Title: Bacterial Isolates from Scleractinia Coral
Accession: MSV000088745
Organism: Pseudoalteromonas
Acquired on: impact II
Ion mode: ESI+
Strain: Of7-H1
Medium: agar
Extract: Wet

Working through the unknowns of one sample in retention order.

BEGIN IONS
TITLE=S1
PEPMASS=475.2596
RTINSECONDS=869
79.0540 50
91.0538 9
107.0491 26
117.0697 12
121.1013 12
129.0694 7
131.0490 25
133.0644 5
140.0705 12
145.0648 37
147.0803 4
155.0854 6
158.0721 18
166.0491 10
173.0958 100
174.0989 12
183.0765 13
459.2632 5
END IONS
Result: Fragments with one fitting formula: 155.0854 C12H11+, 129.0694 C10H9+, 121.1013 C9H13+, 117.0697 C9H9+, 91.0538 C7H7+, 79.0540 C6H7+. Candidate ion formulas, none certain: C29H35N2O4+ (score 0.28, explains 100%).

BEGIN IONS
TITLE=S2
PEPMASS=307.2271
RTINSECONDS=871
67.0547 1
81.0702 4 C6H9+
95.0494 6 C6H7O+
109.0649 58 C7H9O+
110.0687 4
121.0648 4 C8H9O+
123.0802 3 C8H11O+
133.1010 2
147.1186 1
251.1641 12 C15H23O3+ (C4H8 lost)
307.2269 100 C19H31O3+ precursor
END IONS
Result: Likely formula C19H30O3 ([M+H]+, ion C19H31O3+).
Possible structures for C19H30O3 [M+H]+ (probability): 9-(3-methyl-5-pentylfuran-2-yl)non-8-enoic acid, CCCCCc1cc(C)c(C=CCCCCCCC(=O)O)o1: 0.20 | none of these: 0.80

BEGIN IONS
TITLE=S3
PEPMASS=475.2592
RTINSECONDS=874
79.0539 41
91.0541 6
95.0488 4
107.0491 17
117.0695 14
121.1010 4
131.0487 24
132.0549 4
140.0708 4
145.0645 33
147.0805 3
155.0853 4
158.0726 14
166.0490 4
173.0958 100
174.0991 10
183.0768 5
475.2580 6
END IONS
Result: Fragments with one fitting formula: 117.0695 C9H9+, 91.0541 C7H7+, 79.0539 C6H7+. Candidate ion formulas, none certain: C29H35N2O4+ (score 0.32, explains 97%).

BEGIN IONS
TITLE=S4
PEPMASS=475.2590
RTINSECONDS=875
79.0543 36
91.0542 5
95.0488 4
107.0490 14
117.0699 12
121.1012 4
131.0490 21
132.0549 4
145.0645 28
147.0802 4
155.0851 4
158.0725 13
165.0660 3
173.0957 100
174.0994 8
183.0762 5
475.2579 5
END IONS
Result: Fragments with one fitting formula: 117.0699 C9H9+, 79.0543 C6H7+. Candidate ion formulas, none certain: C29H35N2O4+ (score 0.33, explains 97%).

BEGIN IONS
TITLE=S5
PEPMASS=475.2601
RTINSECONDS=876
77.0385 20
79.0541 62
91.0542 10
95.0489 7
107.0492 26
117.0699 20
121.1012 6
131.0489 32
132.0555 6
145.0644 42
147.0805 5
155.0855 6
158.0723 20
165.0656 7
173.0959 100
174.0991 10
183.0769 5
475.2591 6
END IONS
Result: Fragments with one fitting formula: 155.0855 C12H11+, 121.1012 C9H13+, 117.0699 C9H9+, 91.0542 C7H7+, 79.0541 C6H7+, 77.0385 C6H5+. Candidate ion formulas, none certain: C29H35N2O4+ (score 0.09, explains 97%).

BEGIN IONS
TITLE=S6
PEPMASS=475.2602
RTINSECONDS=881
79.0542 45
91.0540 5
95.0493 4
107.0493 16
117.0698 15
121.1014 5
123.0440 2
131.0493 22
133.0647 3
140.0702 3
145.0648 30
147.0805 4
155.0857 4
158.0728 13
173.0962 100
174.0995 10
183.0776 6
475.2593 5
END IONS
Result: Fragments with one fitting formula: 117.0698 C9H9+, 91.0540 C7H7+, 79.0542 C6H7+. Candidate ion formulas, none certain: C29H35N2O4+ (score 0.15, explains 96%).

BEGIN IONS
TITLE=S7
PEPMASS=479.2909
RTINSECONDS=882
79.0540 10 C6H7+
93.0695 5 C7H9+
107.0492 14 C7H7O+
109.1011 6 C8H13+
121.1011 9 C9H13+
123.0438 4 C7H7O2+
139.0868 9 C7H11N2O+
140.0706 13 C7H10NO2+
157.0982 6
165.0656 10 C8H9N2O2+
173.1329 5 C13H17+
183.0770 14 C8H11N2O3+
253.1944 4 C19H25+
281.1906 5 C20H25O+
295.2050 4 C21H27O+
461.2798 11 C29H37N2O3+ (H2O lost)
477.2743 18
479.2894 100 C29H39N2O4+ precursor
END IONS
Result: Likely formula C29H38N2O4 ([M+H]+, ion C29H39N2O4+).
Possible structures for C29H38N2O4 [M+H]+ (probability): Ikarugamycin, CCC1C(C)CC2C1C=CC1C3CC=CC(=O)NCCCC4NC(=O)C(=C(O)C=CC3CC12)C4=O: 0.46 | pactamide C, CCC1CC2CC3C=CC=CC(=O)NCCCC4NC(=O)C(=C4O)C(=O)C=CC=CCC3C2C1C: 0.09 | none of these: 0.45

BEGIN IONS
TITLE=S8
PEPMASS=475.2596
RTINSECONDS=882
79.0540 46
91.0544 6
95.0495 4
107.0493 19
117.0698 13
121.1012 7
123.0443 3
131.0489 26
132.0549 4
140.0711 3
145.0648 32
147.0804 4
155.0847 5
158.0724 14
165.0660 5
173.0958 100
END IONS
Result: Fragments with one fitting formula: 121.1012 C9H13+, 117.0698 C9H9+, 91.0544 C7H7+, 79.0540 C6H7+. Candidate ion formulas, none certain: C29H35N2O4+ (score 0.47, explains 97%).

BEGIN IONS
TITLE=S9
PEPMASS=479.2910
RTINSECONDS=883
79.0543 12 C6H7+
93.0698 5 C7H9+
107.0490 15 C7H7O+
109.1012 8 C8H13+
121.1013 10 C9H13+
123.0443 6 C7H7O2+
129.0698 6 C10H9+
131.0853 5 C10H11+
140.0704 14 C7H10NO2+
157.0986 8
166.0498 13 C8H8NO3+
173.1325 6 C13H17+
183.0769 15 C8H11N2O3+
253.1944 4 C19H25+
281.1887 7 C20H25O+
461.2782 9 C29H37N2O3+ (H2O lost)
477.2741 19
479.2893 100 C29H39N2O4+ precursor
END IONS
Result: Likely formula C29H38N2O4 ([M+H]+, ion C29H39N2O4+).
Possible structures for C29H38N2O4 [M+H]+ (probability): Ikarugamycin, CCC1C(C)CC2C1C=CC1C3CC=CC(=O)NCCCC4NC(=O)C(=C(O)C=CC3CC12)C4=O: 0.46 | pactamide C, CCC1CC2CC3C=CC=CC(=O)NCCCC4NC(=O)C(=C4O)C(=O)C=CC=CCC3C2C1C: 0.09 | none of these: 0.45

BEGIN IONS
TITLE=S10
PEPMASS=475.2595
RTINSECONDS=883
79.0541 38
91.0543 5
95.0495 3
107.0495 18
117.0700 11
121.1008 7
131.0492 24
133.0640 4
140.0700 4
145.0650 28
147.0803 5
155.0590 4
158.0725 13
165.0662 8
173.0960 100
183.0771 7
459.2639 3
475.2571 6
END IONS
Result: Fragments with one fitting formula: 121.1008 C9H13+, 117.0700 C9H9+, 107.0495 C7H7O+, 91.0543 C7H7+, 79.0541 C6H7+. Candidate ion formulas, none certain: C29H35N2O4+ (score 0.42, explains 97%).

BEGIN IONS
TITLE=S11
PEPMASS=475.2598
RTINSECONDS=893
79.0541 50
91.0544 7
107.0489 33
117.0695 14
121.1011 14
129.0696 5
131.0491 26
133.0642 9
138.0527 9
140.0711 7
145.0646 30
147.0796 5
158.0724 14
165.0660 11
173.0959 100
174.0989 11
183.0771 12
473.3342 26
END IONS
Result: Fragments with one fitting formula: 140.0711 C7H10NO2+, 129.0696 C10H9+, 121.1011 C9H13+, 117.0695 C9H9+, 91.0544 C7H7+, 79.0541 C6H7+. Candidate ion formulas, none certain: C29H35N2O4+ (score 0.18, explains 90%).

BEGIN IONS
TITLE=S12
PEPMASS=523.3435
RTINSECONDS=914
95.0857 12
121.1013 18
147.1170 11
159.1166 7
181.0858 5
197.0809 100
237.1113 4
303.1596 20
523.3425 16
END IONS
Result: Fragments with one fitting formula: 159.1166 C12H15+, 147.1170 C11H15+, 121.1013 C9H13+, 95.0857 C7H11+. Candidate ion formulas, none certain: C33H47O5+ (score 0.35, explains 100%).

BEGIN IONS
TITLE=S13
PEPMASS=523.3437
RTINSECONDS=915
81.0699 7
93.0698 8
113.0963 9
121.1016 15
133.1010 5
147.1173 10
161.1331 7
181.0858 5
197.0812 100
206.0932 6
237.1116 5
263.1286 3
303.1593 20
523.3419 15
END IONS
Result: Fragments with one fitting formula: 161.1331 C12H17+, 147.1173 C11H15+, 133.1010 C10H13+, 121.1016 C9H13+, 113.0963 C7H13O+, 93.0698 C7H9+, 81.0699 C6H9+. Candidate ion formulas, none certain: C33H47O5+ (score 0.29, explains 100%).

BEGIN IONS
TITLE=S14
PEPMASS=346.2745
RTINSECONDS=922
110.0600 5 C6H8NO+
136.0397 17 C7H6NO2+
328.2630 17 C22H34NO+ (H2O lost)
346.2739 100 C22H36NO2+ precursor
END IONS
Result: Likely formula C22H35NO2 ([M+H]+, ion C22H36NO2+).

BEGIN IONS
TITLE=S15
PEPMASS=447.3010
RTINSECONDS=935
122.0597 5 C7H8NO+
302.2473 36 C20H32NO+
330.2428 47 C21H32NO2+
447.2998 100 C29H39N2O2+ precursor
END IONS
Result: Tentative composition C29H39N2O2+.

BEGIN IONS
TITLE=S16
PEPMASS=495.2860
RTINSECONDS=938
70.0647 5 C4H8N+
81.0337 8 C5H5O+
93.0709 7 C7H9+
107.0490 13 C7H7O+
109.1016 10 C8H13+
122.0601 11 C7H8NO+
140.0707 14 C7H10NO2+
147.1162 13 C11H15+
183.0770 21 C8H11N2O3+
229.1580 15 C16H21O+
477.2736 58 C29H37N2O4+ (H2O lost)
495.2841 100 C29H39N2O5+ precursor
END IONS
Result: Likely formula C29H38N2O5 ([M+H]+, ion C29H39N2O5+).
Possible structures for C29H38N2O5 [M+H]+ (probability): Ikarugamycin epoxide, CCC1C(C)CC2C3CC4C=CC(O)=C5C(=O)NC(CCCNC(=O)C=CCC4C3C3OC3C12)C5=O: 0.10 | Xanthobaccin C, CCC1CC2CC3C4CC=CC(=O)NCCCC5NC(=O)C(=C5O)C(=O)C=CC4CC(=O)C3C2C1C: 0.10 | none of these: 0.80

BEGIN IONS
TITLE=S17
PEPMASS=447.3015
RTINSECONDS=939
122.0594 4 C7H8NO+
302.2480 36 C20H32NO+
330.2426 53 C21H32NO2+
447.2992 100 C29H39N2O2+ precursor
END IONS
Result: Tentative composition C29H39N2O2+.

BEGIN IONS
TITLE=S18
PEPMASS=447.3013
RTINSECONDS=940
164.0698 3 C9H10NO2+
302.2469 33 C20H32NO+
312.2328 14 C21H30NO+
330.2426 55 C21H32NO2+
447.3006 100 C29H39N2O2+ precursor
END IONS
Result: Tentative composition C29H39N2O2+. A better scan would help confirm this.

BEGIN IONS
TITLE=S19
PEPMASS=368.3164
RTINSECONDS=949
69.0697 4 C5H9+
72.0805 58 C4H10N+
81.0698 9 C6H9+
86.0964 100 C5H12N+
95.0854 10 C7H11+
109.1010 3
118.0863 75 C5H12NO2+
121.1013 6 C9H13+
132.1019 85 C6H14NO2+
135.1167 4 C10H15+
251.2374 3
322.3100 10 C21H40NO+ (CH2O2 lost)
368.3152 26 C22H42NO3+ precursor
END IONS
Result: Tentatively the lipid FA 16:1 amide of leucine (C22H41NO3, [M+H]+).

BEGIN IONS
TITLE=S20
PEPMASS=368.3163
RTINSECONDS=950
72.0807 70 C4H10N+
81.0697 8 C6H9+
86.0964 100 C5H12N+
95.0857 11 C7H11+
97.1011 4 C7H13+
109.1009 5 C8H13+
118.0861 87 C5H12NO2+
121.1011 6 C9H13+
132.1018 80 C6H14NO2+
251.2387 3
322.3115 9 C21H40NO+ (CH2O2 lost)
368.3156 28 C22H42NO3+ precursor
END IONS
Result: Tentatively the lipid FA 16:1 amide of leucine (C22H41NO3, [M+H]+).

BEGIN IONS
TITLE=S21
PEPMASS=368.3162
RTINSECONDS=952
69.0697 6 C5H9+
72.0807 78 C4H10N+
81.0700 8 C6H9+
86.0965 100 C5H12N+
95.0854 13 C7H11+
97.1012 5 C7H13+
109.1016 5 C8H13+
118.0862 97 C5H12NO2+
121.1013 7 C9H13+
132.1019 73 C6H14NO2+
135.1167 5 C10H15+
251.2366 3
322.3098 10 C21H40NO+ (CH2O2 lost)
350.3052 4
368.3152 28 C22H42NO3+ precursor
END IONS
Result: Tentatively the lipid FA 16:1 amide of leucine (C22H41NO3, [M+H]+).

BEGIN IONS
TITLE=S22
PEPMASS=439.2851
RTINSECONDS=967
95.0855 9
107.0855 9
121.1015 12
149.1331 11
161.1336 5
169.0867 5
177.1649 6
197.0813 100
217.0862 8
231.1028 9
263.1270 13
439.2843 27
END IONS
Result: Fragments with one fitting formula: 149.1331 C11H17+, 121.1015 C9H13+, 107.0855 C8H11+, 95.0855 C7H11+.

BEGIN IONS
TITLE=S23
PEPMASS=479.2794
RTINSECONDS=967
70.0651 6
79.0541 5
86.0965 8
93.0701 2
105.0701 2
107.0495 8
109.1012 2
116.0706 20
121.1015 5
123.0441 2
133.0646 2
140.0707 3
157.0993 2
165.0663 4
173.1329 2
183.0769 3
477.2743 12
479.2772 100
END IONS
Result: Fragments with one fitting formula: 173.1329 C13H17+, 121.1015 C9H13+, 116.0706 C5H10NO2+, 109.1012 C8H13+, 107.0495 C7H7O+, 105.0701 C8H9+, 93.0701 C7H9+, 86.0965 C5H12N+, 79.0541 C6H7+, 70.0651 C4H8N+.

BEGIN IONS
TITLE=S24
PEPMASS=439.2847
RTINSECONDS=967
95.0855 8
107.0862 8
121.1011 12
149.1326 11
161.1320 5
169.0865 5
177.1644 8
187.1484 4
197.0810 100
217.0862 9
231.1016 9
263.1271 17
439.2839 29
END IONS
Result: Candidate ion formulas, none certain: C28H39O4+ (score 0.84, explains 100%). If right, neutral C28H38O4, [M+H]+. If C28H39O4+: peaks explained: 263.1271 C15H19O4+, 231.1016 C14H15O3+, 217.0862 C13H13O3+, 197.0810 C10H13O4+, 177.1644 C13H21+, 169.0865 C9H13O3+, 161.1320 C12H17+, 149.1326 C11H17+, 121.1011 C9H13+, 107.0862 C8H11+, 95.0855 C7H11+.

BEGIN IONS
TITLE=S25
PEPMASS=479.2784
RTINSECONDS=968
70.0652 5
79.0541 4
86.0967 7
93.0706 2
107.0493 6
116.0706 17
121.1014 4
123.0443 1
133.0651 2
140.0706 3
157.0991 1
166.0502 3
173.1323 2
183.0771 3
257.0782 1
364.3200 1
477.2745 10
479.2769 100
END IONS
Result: Fragments with one fitting formula: 173.1323 C13H17+, 123.0443 C7H7O2+, 121.1014 C9H13+, 116.0706 C5H10NO2+, 93.0706 C7H9+, 86.0967 C5H12N+, 79.0541 C6H7+, 70.0652 C4H8N+.
